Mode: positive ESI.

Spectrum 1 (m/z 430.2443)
115.039 (I=4) "C5H7O3+ from *C(=O)CCC(=O)OC"
123.117 (I=18) "C9H15+"
129.103 (I=2)
159.065 (I=7) "C7H11O4+ from *CCOC(=O)CCC(=O)OC"
176.092 (I=5) "C7H14NO4+"
216.123 (I=100) "C10H18NO4+"
217.127 (I=6)
242.139 (I=4)
298.202 (I=2)
430.244 (I=27) "C21H36NO8+ precursor"
ID: [M+H]+ of C21H35NO8, probably COC(=O)CCC(=O)OCCN1C(C)(C)CC(OC(=O)CCC(=O)OC)CC1(C)C. Likely class: Carboxylic acids and derivatives. Estimated probability 0.77. RT = 3.0 min.
Candidates for C21H35NO8 [M+H]+, with the chance of each: COC(=O)CCC(=O)OCCN1C(C)(C)CC(OC(=O)CCC(=O)OC)CC1(C)C 0.77; something else 0.23

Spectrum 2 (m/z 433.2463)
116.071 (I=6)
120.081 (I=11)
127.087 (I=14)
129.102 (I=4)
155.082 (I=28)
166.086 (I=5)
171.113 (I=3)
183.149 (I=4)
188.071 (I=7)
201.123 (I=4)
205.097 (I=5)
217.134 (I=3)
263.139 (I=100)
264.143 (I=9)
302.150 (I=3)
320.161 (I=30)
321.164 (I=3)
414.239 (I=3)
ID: Low-mass fragments fit 155.082 C7H11N2O2+, 127.087 C6H11N2O+, 116.071 C5H10NO2+. RT = 3.1 min

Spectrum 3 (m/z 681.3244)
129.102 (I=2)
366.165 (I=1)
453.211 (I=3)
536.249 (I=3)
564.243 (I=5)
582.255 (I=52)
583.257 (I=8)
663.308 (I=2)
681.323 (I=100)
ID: Ion C32H46N6NaO9+, likely [M+Na]+ of C32H46N6O9; structure open. Estimated probability 0.84. RT = 3.2 min

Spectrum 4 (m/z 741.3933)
155.082 (I=15) "C7H11N2O2+"
183.149 (I=19) "C10H19N2O+"
213.087 (I=8)
215.139 (I=10) "C10H19N2O3+"
217.134 (I=17) "C13H17N2O+"
230.114 (I=100)
245.129 (I=11) "C14H17N2O2+"
302.151 (I=9) "C16H20N3O3+"
337.224 (I=46)
365.219 (I=51)
467.265 (I=10)
484.293 (I=73)
485.296 (I=12)
512.288 (I=69)
513.291 (I=11)
594.325 (I=15) "C27H44N7O8+"
724.369 (I=13) "C36H50N7O9+ loss of NH3"
741.394 (I=58) "C36H53N8O9+ precursor"
ID: Tentatively CCC(C)C(NC(=O)C1CCCN1C(=O)CNC(=O)C1CCCN1C(=O)C(N)Cc1ccccc1)C(=O)N1CCCC1C(=O)NC(CC(N)=O)C(=O)O or a related isomer (C36H52N8O9, [M+H]+). Estimated probability 0.55. RT = 3.2 min.
Candidates for C36H52N8O9 [M+H]+, with the chance of each: CCC(C)C(NC(=O)C1CCCN1C(=O)CNC(=O)C1CCCN1C(=O)C(N)Cc1ccccc1)C(=O)N1CCCC1C(=O)NC(CC(N)=O)C(=O)O 0.55; CC(C)CC(NC(=O)C1CCCN1C(=O)CNC(=O)C1CCCN1C(=O)C(N)Cc1ccccc1)C(=O)N1CCCC1C(=O)NC(CC(N)=O)C(=O)O (in silico) 0.03; something else 0.42

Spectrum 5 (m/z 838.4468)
155.082 (I=12) "C7H11N2O2+"
183.149 (I=21) "C10H19N2O+"
217.134 (I=7) "C13H17N2O+"
230.114 (I=34)
245.129 (I=8) "C14H17N2O2+"
252.134 (I=14) "C12H18N3O3+"
337.224 (I=87)
338.227 (I=8)
365.219 (I=90)
366.222 (I=11)
440.250 (I=7)
577.299 (I=23)
581.346 (I=14)
594.326 (I=100)
595.329 (I=14)
609.340 (I=23)
821.419 (I=8) "C41H57N8O10+ loss of NH3"
838.446 (I=39) "C41H60N9O10+ precursor"
ID: Tentatively CCC(C)C(NC(=O)C1CCCN1C(=O)CNC(=O)C1CCCN1C(=O)C(Cc1ccccc1)NC(=O)C1CCCN1)C(=O)N1CCCC1C(=O)NC(CC(N)=O)C(=O)O or a related isomer (C41H59N9O10, [M+H]+). Likely class: Peptidomimetics. Estimated probability 0.52. RT = 3.3 min.
Candidates for C41H59N9O10 [M+H]+, with the chance of each: CCC(C)C(NC(=O)C1CCCN1C(=O)CNC(=O)C1CCCN1C(=O)C(Cc1ccccc1)NC(=O)C1CCCN1)C(=O)N1CCCC1C(=O)NC(CC(N)=O)C(=O)O 0.52; CC(C)CC(NC(=O)C1CCCN1C(=O)CNC(=O)C1CCCN1C(=O)C(Cc1ccccc1)NC(=O)C1CCCN1)C(=O)N1CCCC1C(=O)NC(CC(N)=O)C(=O)O (in silico) 0.05; something else 0.43

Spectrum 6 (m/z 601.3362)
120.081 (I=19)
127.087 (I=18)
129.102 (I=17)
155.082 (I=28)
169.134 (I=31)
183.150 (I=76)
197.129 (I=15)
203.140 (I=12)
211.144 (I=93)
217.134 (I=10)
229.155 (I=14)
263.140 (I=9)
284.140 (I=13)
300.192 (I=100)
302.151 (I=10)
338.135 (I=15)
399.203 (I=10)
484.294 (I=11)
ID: Low-mass fragments fit 169.134 C9H17N2O+, 155.082 C7H11N2O2+, 127.087 C6H11N2O+. RT = 3.3 min

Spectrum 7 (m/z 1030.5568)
355.311 (I=1)
464.250 (I=3)
561.304 (I=1)
589.295 (I=2)
773.454 (I=2)
834.431 (I=1)
916.511 (I=8)
917.519 (I=2)
941.545 (I=8)
995.517 (I=2)
1012.548 (I=5) "C46H75N11NaO13+ loss of H2O"
1013.529 (I=65) "C46H74N10NaO14+ loss of NH3"
1014.532 (I=17)
1030.556 (I=100) "C46H77N11NaO14+ precursor"
ID: Tentatively CCC(C)C(NC(=O)C(CCC(=O)O)NC(=O)C(CC(C)C)NC(=O)C(CCC(N)=O)NC(=O)C1CCCN1C(=O)C(N)C(C)C)C(=O)NC(C(=O)N1CCCC1C(=O)NC(CC(N)=O)C(=O)O)C(C)C or a related isomer (C46H77N11O14, [M+Na]+). Another ion of the same compound would help confirm this. Estimated probability 0.51. RT = 3.3 min

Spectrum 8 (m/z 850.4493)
132.081 (I=18) "C9H10N+"
167.082 (I=11) "C8H11N2O2+"
183.149 (I=13) "C10H19N2O+"
201.139 (I=53) "C13H17N2+"
229.134 (I=33) "C14H17N2O+"
230.114 (I=60)
257.129 (I=100) "C15H17N2O2+"
264.134 (I=14) "C13H18N3O3+"
349.224 (I=66)
377.219 (I=29)
411.203 (I=59)
508.257 (I=12)
593.346 (I=71)
594.348 (I=15)
621.341 (I=58)
622.343 (I=11)
833.422 (I=9) "C42H57N8O10+ loss of NH3"
850.449 (I=20) "C42H60N9O10+ precursor"
ID: Tentative composition C42H60N9O10+. Estimated probability 0.59. RT = 3.3 min

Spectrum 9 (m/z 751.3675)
120.081 (I=12)
136.076 (I=16) "C8H10NO+"
166.087 (I=49) "C9H12NO2+"
169.134 (I=33) "C9H17N2O+"
197.129 (I=34) "C10H17N2O2+"
209.092 (I=14) "C10H13N2O3+"
233.129 (I=35) "C13H17N2O2+"
261.124 (I=45) "C14H17N2O3+"
263.139 (I=92) "C14H19N2O3+"
293.114 (I=8)
326.171 (I=76) "C15H24N3O5+"
342.182 (I=27) "C19H24N3O3+"
360.192 (I=31) "C19H26N3O4+"
374.172 (I=9) "C19H24N3O5+"
461.240 (I=29)
489.235 (I=100) "C24H33N4O7+"
490.238 (I=14)
751.367 (I=16) "C38H51N6O10+ precursor"
ID: Likely CC(C)C(NC(=O)C1CCCN1C(=O)C(N)Cc1ccc(O)cc1)C(=O)NC(CCC(=O)O)C(=O)N1CCCC1C(=O)NC(Cc1ccccc1)C(=O)O or a close isomer (C38H50N6O10, [M+H]+). Likely class: Carboxylic acids and derivatives. Estimated probability 0.79. RT = 3.3 min.
Candidates for C38H50N6O10 [M+H]+, with the chance of each: CC(C)C(NC(=O)C1CCCN1C(=O)C(N)Cc1ccc(O)cc1)C(=O)NC(CCC(=O)O)C(=O)N1CCCC1C(=O)NC(Cc1ccccc1)C(=O)O 0.79; something else 0.21

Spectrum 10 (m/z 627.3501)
116.071 (I=18) "C5H10NO2+"
120.081 (I=18)
155.082 (I=53) "C7H11N2O2+"
183.150 (I=36) "C10H19N2O+"
211.144 (I=37) "C11H19N2O2+"
217.134 (I=34) "C13H17N2O+"
229.155 (I=50) "C11H21N2O3+"
240.171 (I=21) "C12H22N3O2+"
245.129 (I=19) "C14H17N2O2+"
268.166 (I=42) "C13H22N3O3+"
337.224 (I=66)
365.219 (I=85) "C18H29N4O4+"
383.229 (I=39) "C18H31N4O5+"
480.282 (I=21) "C23H38N5O6+"
484.293 (I=100) "C26H38N5O4+"
485.296 (I=17)
512.287 (I=85) "C27H38N5O5+"
627.346 (I=59) "C32H47N6O7+ precursor"
ID: Ion C32H47N6O7+, likely [M+H]+ of C32H46N6O7; structure open. Likely class: Polypeptides. Estimated probability 0.85. RT = 3.4 min.
Candidates for C32H46N6O7 [M+H]+, with the chance of each: CCC(C)C(NC(=O)C1CCCN1C(=O)CNC(=O)C1CCCN1C(=O)C(N)Cc1ccccc1)C(=O)N1CCCC1C(=O)O (in silico) 0.07; CC(C)CC(NC(=O)C1CCCN1C(=O)CNC(=O)C1CCCN1C(=O)C(N)Cc1ccccc1)C(=O)N1CCCC1C(=O)O (in silico) 0.05; something else 0.88

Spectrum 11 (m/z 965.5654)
183.150 (I=48) "C10H19N2O+"
211.144 (I=44) "C11H19N2O2+"
215.140 (I=39) "C10H19N2O3+"
308.197 (I=79) "C16H26N3O3+"
391.234 (I=51)
409.245 (I=34)
519.293 (I=20)
537.304 (I=52)
620.342 (I=38)
638.352 (I=51)
650.389 (I=49)
723.441 (I=41)
733.426 (I=65)
734.425 (I=23)
751.436 (I=100)
852.484 (I=78)
947.559 (I=22) "C45H75N10O12+ loss of H2O"
965.568 (I=55) "C45H77N10O13+ precursor"
ID: Ion C45H77N10O13+, likely [M+H]+ of C45H76N10O13; structure open. Likely class: Polypeptides. Estimated probability 0.85. RT = 3.4 min.
Candidates for C45H76N10O13 [M+H]+, with the chance of each: CCC(C)C(N)C(=O)N1CCCC1C(=O)N1CCCC1C(=O)NC(CC(C)C)C(=O)NC(C(=O)NC(CCC(N)=O)C(=O)NC(C(=O)N1CCCC1C(=O)NC(C(=O)O)C(C)C)C(C)O)C(C)O 0.51; something else 0.49

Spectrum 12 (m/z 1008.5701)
120.081 (I=15)
166.087 (I=17) "C9H12NO2+"
197.129 (I=11) "C10H17N2O2+"
226.119 (I=48) "C10H16N3O3+"
230.114 (I=20)
325.187 (I=13)
339.204 (I=52)
424.188 (I=11)
438.273 (I=21)
468.246 (I=64)
567.314 (I=64)
581.331 (I=37)
652.404 (I=29)
680.399 (I=100)
681.401 (I=23)
751.472 (I=20)
779.468 (I=31)
780.461 (I=14)
ID: Tentatively CCC(C)C(NC(=O)C(CCC(=O)O)NC(=O)C(CC(C)C)NC(=O)C(CCC(N)=O)NC(=O)C1CCCN1C(=O)C(N)C(C)C)C(=O)NC(C(=O)N1CCCC1C(=O)NC(CC(N)=O)C(=O)O)C(C)C or a related isomer (C46H77N11O14, [M+H]+). Estimated probability 0.51. RT = 3.4 min.
Candidates for C46H77N11O14 [M+H]+, with the chance of each: CCC(C)C(NC(=O)C(CCC(=O)O)NC(=O)C(CC(C)C)NC(=O)C(CCC(N)=O)NC(=O)C1CCCN1C(=O)C(N)C(C)C)C(=O)NC(C(=O)N1CCCC1C(=O)NC(CC(N)=O)C(=O)O)C(C)C 0.26; something else 0.74

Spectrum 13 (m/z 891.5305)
211.145 (I=6) "C11H19N2O2+"
226.119 (I=17) "C10H16N3O3+"
229.155 (I=27) "C11H21N2O3+"
326.208 (I=100)
327.211 (I=8)
340.162 (I=27)
356.193 (I=6)
425.251 (I=18)
436.219 (I=10)
453.246 (I=76)
454.250 (I=7)
521.309 (I=12)
532.278 (I=6)
538.336 (I=62)
539.339 (I=8)
549.304 (I=21)
566.331 (I=49)
567.334 (I=10)
ID: Tentatively CCC(C)C(NC(=O)C(CC(N)=O)NC(=O)C(CCC(N)=O)NC(=O)C1CCCN1C(=O)C(N)CC(C)C)C(=O)N1CCCC1C(=O)N1CCCC1C(=O)NC(CC(C)C)C(=O)O or a related isomer (C42H70N10O11, [M+H]+). Estimated probability 0.51. RT = 3.4 min.
Candidates for C42H70N10O11 [M+H]+, with the chance of each: CCC(C)C(NC(=O)C(CC(N)=O)NC(=O)C(CCC(N)=O)NC(=O)C1CCCN1C(=O)C(N)CC(C)C)C(=O)N1CCCC1C(=O)N1CCCC1C(=O)NC(CC(C)C)C(=O)O 0.13; something else 0.87

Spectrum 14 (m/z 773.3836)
169.097 (I=10) "C8H13N2O2+"
183.150 (I=12) "C10H19N2O+"
213.087 (I=12)
228.135 (I=10) "C10H18N3O3+"
229.155 (I=31) "C11H21N2O3+"
263.139 (I=59) "C14H19N2O3+"
266.114 (I=14)
283.141 (I=28)
284.125 (I=27)
337.224 (I=10) "C17H29N4O3+"
380.157 (I=10)
381.141 (I=18)
396.225 (I=39)
398.168 (I=100)
466.230 (I=17)
483.257 (I=20)
494.225 (I=22) "C22H32N5O8+"
511.252 (I=76)
ID: Ion C36H53N8O11+, likely [M+H]+ of C36H52N8O11; structure open. Estimated probability 0.88. RT = 3.4 min

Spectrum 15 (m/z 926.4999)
148.061 (I=15) "C5H10NO4+"
169.134 (I=25) "C9H17N2O+"
197.129 (I=22) "C10H17N2O2+"
229.155 (I=42) "C11H21N2O3+"
245.114 (I=22)
245.129 (I=16) "C14H17N2O2+"
342.182 (I=24) "C19H24N3O3+"
441.251 (I=16)
455.266 (I=57)
486.273 (I=21)
526.339 (I=20)
554.335 (I=35)
583.325 (I=87)
584.328 (I=17)
654.399 (I=64)
682.394 (I=100)
683.398 (I=26)
827.431 (I=38) "C40H59N8O11+ loss of C5H9NO"
ID: Tentatively CCC(C)C(NC(=O)C(Cc1ccccc1)NC(=O)C1CCCN1C(=O)C1CCCN1C(=O)C(N)C(C)C)C(=O)NC(CCC(N)=O)C(=O)N1CCCC1C(=O)NC(CCC(=O)O)C(=O)O or a related isomer (C45H67N9O12, [M+H]+). Estimated probability 0.51. RT = 3.5 min

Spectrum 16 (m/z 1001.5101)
155.082 (I=16) "C7H11N2O2+"
183.149 (I=27) "C10H19N2O+"
230.114 (I=57)
233.129 (I=12) "C13H17N2O2+"
252.135 (I=17) "C12H18N3O3+"
337.224 (I=100)
365.219 (I=96)
484.293 (I=12)
512.287 (I=16)
528.282 (I=16)
577.299 (I=25)
594.326 (I=100)
595.329 (I=17)
741.394 (I=19)
744.409 (I=30)
772.404 (I=35)
984.485 (I=16) "C50H66N9O12+ loss of NH3"
1001.510 (I=52) "C50H69N10O12+ precursor"
ID: Tentatively CCC(C)C(NC(=O)C1CCCN1C(=O)CNC(=O)C1CCCN1C(=O)C(Cc1ccccc1)NC(=O)C1CCCN1C(=O)C(N)Cc1ccc(O)cc1)C(=O)N1CCCC1C(=O)NC(CC(N)=O)C(=O)O or a related isomer (C50H68N10O12, [M+H]+). Likely class: Carboxylic acids and derivatives. Estimated probability 0.51. RT = 3.5 min.
Candidates for C50H68N10O12 [M+H]+, with the chance of each: CCC(C)C(NC(=O)C1CCCN1C(=O)CNC(=O)C1CCCN1C(=O)C(Cc1ccccc1)NC(=O)C1CCCN1C(=O)C(N)Cc1ccc(O)cc1)C(=O)N1CCCC1C(=O)NC(CC(N)=O)C(=O)O 0.38; something else 0.62

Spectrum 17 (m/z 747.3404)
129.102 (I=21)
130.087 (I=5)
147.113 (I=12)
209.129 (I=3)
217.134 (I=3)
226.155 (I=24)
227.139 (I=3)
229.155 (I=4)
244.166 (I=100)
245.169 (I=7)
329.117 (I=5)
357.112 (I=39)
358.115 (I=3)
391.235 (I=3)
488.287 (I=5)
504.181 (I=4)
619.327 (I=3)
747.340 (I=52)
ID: Low-mass fragments fit 147.113 C6H15N2O2+. RT = 3.5 min

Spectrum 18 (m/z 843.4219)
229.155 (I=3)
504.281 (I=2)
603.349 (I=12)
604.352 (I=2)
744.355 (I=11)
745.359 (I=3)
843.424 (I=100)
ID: Ion C38H60N8NaO12+, likely [M+Na]+ of C38H60N8O12; structure open. Another ion of the same compound would help confirm this. Estimated probability 0.87. RT = 3.5 min

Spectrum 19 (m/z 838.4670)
155.082 (I=11) "C7H11N2O2+"
169.134 (I=49) "C9H17N2O+"
197.129 (I=10) "C10H17N2O2+"
215.139 (I=92) "C10H19N2O3+"
272.161 (I=28)
310.213 (I=10) "C16H28N3O3+"
338.135 (I=27)
367.235 (I=13)
385.245 (I=22)
391.198 (I=6)
409.209 (I=53)
410.212 (I=7)
419.193 (I=7)
437.204 (I=100)
438.207 (I=15)
550.288 (I=22)
581.367 (I=20)
607.310 (I=14)
ID: Tentative composition C38H64N9O12+. Another ion of the same compound would help confirm this. Estimated probability 0.73. RT = 3.5 min

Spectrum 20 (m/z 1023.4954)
211.165 (I=2)
226.119 (I=4) "C10H16N3O3+"
229.155 (I=7)
314.884 (I=3)
314.898 (I=4)
314.926 (I=3)
436.488 (I=3)
505.238 (I=3)
616.308 (I=5)
763.378 (I=14)
766.391 (I=4)
908.463 (I=4)
909.449 (I=10)
934.479 (I=13)
1005.480 (I=5) "C50H66N10NaO11+ loss of H2O"
1006.466 (I=67) "C50H65N9NaO12+ loss of NH3"
1007.467 (I=18)
1023.493 (I=100) "C50H68N10NaO12+ precursor"
ID: Ion C50H68N10NaO12+, likely [M+Na]+ of C50H68N10O12; structure open. Another ion of the same compound would help confirm this. Estimated probability 0.71. RT = 3.5 min

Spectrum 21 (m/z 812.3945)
169.097 (I=11) "C8H13N2O2+"
213.087 (I=12)
228.135 (I=11) "C10H18N3O3+"
266.114 (I=12)
283.140 (I=21)
284.125 (I=25)
302.150 (I=88) "C16H20N3O3+"
353.146 (I=9)
381.141 (I=19)
396.225 (I=33)
398.168 (I=100)
399.171 (I=9)
415.235 (I=9)
466.230 (I=15)
483.257 (I=21)
494.225 (I=21)
511.252 (I=82)
512.255 (I=10)
ID: Ion C38H54N9O11+, likely [M+H]+ of C38H53N9O11; structure open. Estimated probability 0.78. RT = 3.5 min

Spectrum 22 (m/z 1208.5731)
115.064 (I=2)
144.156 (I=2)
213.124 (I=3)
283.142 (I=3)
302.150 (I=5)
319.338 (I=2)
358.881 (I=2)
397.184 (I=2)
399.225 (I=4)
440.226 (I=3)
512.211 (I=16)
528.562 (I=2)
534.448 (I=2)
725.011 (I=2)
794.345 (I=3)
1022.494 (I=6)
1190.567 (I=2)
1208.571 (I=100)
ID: Tentative composition C54H86N11O16S2+. Another ion of the same compound would help confirm this. Estimated probability 0.63. RT = 3.6 min

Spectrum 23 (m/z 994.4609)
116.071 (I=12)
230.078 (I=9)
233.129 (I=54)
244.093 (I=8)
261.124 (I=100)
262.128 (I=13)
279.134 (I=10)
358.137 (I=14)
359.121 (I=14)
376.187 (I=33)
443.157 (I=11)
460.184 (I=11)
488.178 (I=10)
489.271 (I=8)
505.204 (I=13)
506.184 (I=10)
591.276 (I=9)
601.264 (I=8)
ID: Low-mass fragments fit 116.071 C5H10NO2+. RT = 3.6 min

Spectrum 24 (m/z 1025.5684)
169.134 (I=20) "C9H17N2O+"
197.129 (I=20) "C10H17N2O2+"
245.129 (I=18) "C14H17N2O2+"
342.182 (I=25) "C19H24N3O3+"
344.182 (I=24)
427.271 (I=15)
441.250 (I=13)
454.231 (I=20)
455.266 (I=48)
486.272 (I=18)
526.340 (I=17)
554.335 (I=32)
583.325 (I=100)
584.329 (I=18)
654.399 (I=62)
682.393 (I=92)
683.397 (I=19)
926.500 (I=32) "C45H68N9O12+ loss of C5H9NO"
ID: Tentative composition C50H77N10O13+. Estimated probability 0.52. RT = 3.7 min

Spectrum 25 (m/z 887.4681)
155.082 (I=13) "C7H11N2O2+"
183.149 (I=24) "C10H19N2O+"
211.144 (I=10) "C11H19N2O2+"
233.129 (I=9) "C13H17N2O2+"
252.135 (I=13) "C12H18N3O3+"
261.124 (I=11) "C14H17N2O3+"
268.166 (I=9) "C13H22N3O3+"
337.224 (I=88)
365.219 (I=100)
366.223 (I=10)
480.283 (I=54)
481.285 (I=9)
484.294 (I=9)
512.287 (I=11)
627.352 (I=11)
744.410 (I=17)
772.404 (I=18)
887.467 (I=35) "C46H63N8O10+ precursor"
ID: Ion C46H63N8O10+, likely [M+H]+ of C46H62N8O10; structure open. Likely class: Carboxylic acids and derivatives. Estimated probability 0.78. RT = 3.8 min.
Candidates for C46H62N8O10 [M+H]+, with the chance of each: CCC(C)C(NC(=O)C1CCCN1C(=O)CNC(=O)C1CCCN1C(=O)C(Cc1ccccc1)NC(=O)C1CCCN1C(=O)C(N)Cc1ccc(O)cc1)C(=O)N1CCCC1C(=O)O 0.30; CC(C)CC(NC(=O)C1CCCN1C(=O)CNC(=O)C1CCCN1C(=O)C(Cc1ccccc1)NC(=O)C1CCCN1C(=O)C(N)Cc1ccc(O)cc1)C(=O)N1CCCC1C(=O)O (in silico) 0.03; something else 0.67

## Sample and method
Sample origin: Streptomyces sp.
MS platform: Q Exactive
Method: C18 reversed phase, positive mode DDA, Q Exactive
Extract: methanol
Medium: ISP-2 agar
Time: 14 days
Material: culture extract
Project: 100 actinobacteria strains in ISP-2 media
